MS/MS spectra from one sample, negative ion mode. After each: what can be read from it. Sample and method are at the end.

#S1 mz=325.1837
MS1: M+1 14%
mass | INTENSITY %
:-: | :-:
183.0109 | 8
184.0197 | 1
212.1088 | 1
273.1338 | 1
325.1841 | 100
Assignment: Ion formula C18H29O3S-; adduct and structure open. This scan alone may not settle the call. Eluted at 171 s. CE 35.

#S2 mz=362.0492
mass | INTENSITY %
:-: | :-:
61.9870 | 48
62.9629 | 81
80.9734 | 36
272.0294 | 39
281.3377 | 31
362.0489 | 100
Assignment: Reads as inorganic or metal-containing ion. Eluted at 171 s. CE 35.

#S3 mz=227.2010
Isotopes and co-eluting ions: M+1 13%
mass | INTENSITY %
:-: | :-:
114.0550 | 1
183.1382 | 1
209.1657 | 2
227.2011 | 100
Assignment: Best ion formula, uncertain: C14H27O2-. This scan alone may not settle the call. Eluted at 162 s. CE 35.

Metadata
Organism or sample type: Mus musculus
MS platform: Thermo Q Exactive Orbitrap
Genotype: Akita diabetic dam
Treatment: 13C-glucose infusion of dam for 3 hours
Material: fetal heart
Health: diabetic pregnancy (hyperglycemic)
Time: embryonic day 12
Sample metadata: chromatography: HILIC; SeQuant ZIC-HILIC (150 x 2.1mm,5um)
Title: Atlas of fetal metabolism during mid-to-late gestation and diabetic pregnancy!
